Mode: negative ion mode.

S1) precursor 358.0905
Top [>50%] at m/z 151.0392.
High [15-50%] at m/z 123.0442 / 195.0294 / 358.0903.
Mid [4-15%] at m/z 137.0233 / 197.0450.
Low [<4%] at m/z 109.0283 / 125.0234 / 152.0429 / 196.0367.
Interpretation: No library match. No confident formula. CE 27.5.

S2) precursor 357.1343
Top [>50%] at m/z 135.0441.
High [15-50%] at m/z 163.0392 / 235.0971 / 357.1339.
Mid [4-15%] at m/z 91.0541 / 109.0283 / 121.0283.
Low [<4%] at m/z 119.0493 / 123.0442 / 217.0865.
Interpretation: Composition C20H21O6-; not identified further. CE 27.5.

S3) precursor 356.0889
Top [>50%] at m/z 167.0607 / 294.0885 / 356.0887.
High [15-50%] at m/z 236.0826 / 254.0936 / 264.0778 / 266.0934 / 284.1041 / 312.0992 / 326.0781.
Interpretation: Ion C17H14N3O6-, likely [M-H]- of C17H15N3O6; structure open. CE 27.5.
Ranked candidates for C17H15N3O6 [M-H]-: 24% O=C(NC(CO)C(=O)O)c1cc2c([nH]c3ccccc32)c(C(=O)CO)n1 (in silico); 76% not listed
Annotated peaks: 356.0887 C17H14N3O6- (precursor); 326.0781 C16H12N3O5- (CH2O lost); 312.0992 C16H14N3O4- (CO2 lost); 294.0885 C16H12N3O3- (CH2O3 lost); 284.1041 C15H14N3O3- (C2O3 lost); 266.0934 C15H12N3O2- (C2H2O4 lost); 264.0778 C15H10N3O2- (C2H4O4 lost); 254.0936 C14H12N3O2-; 236.0826 C14H10N3O-

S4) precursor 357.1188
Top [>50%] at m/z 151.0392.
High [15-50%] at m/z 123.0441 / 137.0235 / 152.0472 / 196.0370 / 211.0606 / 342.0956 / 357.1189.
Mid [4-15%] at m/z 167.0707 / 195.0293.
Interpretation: Ion C16H21O9-, likely [M-H]- of C16H22O9; structure open. CE 27.5.

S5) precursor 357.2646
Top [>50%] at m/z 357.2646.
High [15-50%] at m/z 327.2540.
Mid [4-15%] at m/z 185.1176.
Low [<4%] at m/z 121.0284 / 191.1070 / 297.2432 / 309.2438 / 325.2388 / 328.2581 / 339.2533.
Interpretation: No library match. Formula candidates: C20H37O5- (score 0.96, explains 30%). The first would be C20H38O5 as [M-H]-. Assuming C20H37O5-: fragments: 327.2540 C19H35O4-, 325.2388 C19H33O4-, 309.2438 C19H33O3-, 297.2432 C18H33O3-. Mass differences fit CH2O to 327.2540, C2H4O2 to 297.2432. CE 27.5.

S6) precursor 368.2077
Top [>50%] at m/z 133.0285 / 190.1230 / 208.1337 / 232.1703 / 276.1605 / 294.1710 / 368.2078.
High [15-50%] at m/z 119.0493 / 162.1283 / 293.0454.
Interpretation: Best ion formula, uncertain: C19H30NO6-. CE 27.5.
Annotated peaks: 368.2078 C19H30NO6- (precursor); 294.1710 C16H24NO4- (C3H6O2 lost); 276.1605 C16H22NO3- (C3H8O3 lost); 232.1703 C15H22NO-; 162.1283 C11H16N-

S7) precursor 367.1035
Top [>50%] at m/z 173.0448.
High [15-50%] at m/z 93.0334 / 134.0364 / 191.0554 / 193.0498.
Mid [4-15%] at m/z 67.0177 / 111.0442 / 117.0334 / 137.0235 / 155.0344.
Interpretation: Best ion formula, uncertain: C17H19O9-. This spectrum alone may not be enough to confirm it. CE 27.5.

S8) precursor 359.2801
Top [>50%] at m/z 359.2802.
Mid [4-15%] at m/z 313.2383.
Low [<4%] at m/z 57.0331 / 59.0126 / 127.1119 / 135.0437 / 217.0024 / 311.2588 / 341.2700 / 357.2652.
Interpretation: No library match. Formula candidates: C20H39O5- (score 0.92, explains 38%). The first would be C20H40O5 as [M-H]-. Assuming C20H39O5-: main product ions: 341.2700 C20H37O4-, 313.2383 C18H33O4-, 311.2588 C19H35O3-. Mass differences fit H2O to 341.2700, C2H6O to 313.2383. CE 27.5.

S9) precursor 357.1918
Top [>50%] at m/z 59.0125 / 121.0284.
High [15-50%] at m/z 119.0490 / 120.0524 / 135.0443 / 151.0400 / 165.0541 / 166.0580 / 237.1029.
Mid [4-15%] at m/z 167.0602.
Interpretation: Best ion formula, uncertain: C18H29O7-. CE 27.5.

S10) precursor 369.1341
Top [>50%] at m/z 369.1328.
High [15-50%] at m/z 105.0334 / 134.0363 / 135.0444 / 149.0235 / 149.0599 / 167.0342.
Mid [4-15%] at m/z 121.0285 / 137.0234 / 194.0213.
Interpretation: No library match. No confident formula. CE 27.5.

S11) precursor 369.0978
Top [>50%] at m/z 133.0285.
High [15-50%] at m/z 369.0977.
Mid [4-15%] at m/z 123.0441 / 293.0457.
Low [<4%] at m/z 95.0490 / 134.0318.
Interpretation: Ion C20H17O7-, likely [M-H]- of C20H18O7; structure open. CE 27.5.

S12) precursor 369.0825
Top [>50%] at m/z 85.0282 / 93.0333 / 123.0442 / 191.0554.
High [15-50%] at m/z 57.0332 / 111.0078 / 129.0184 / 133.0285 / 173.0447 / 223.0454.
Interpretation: Best ion formula, uncertain: C16H17O10-. This spectrum alone may not be enough to confirm it. CE 27.5.

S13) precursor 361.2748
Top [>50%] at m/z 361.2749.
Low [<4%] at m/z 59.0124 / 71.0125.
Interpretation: Best ion formula, uncertain: C23H37O3-. CE 27.5.

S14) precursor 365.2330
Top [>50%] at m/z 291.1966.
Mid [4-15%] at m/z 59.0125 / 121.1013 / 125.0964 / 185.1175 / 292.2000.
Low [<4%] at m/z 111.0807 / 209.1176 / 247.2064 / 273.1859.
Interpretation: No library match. Formula candidates: C21H33O5- (score 0.74, explains 40%). The first would be C21H34O5 as [M-H]-. CE 27.5.

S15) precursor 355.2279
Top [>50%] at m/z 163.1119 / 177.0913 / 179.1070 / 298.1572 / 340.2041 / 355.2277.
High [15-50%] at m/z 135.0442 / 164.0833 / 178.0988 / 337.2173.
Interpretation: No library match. No confident formula. Mass differences fit H2O to 337.2173. CE 27.5.

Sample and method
Study organism: Artocarpus heterophyllus
MS platform: Q Exactive
Data set: Reference metabolome of Artocarpus heterophyllus, several tissues, redundant spectra removed
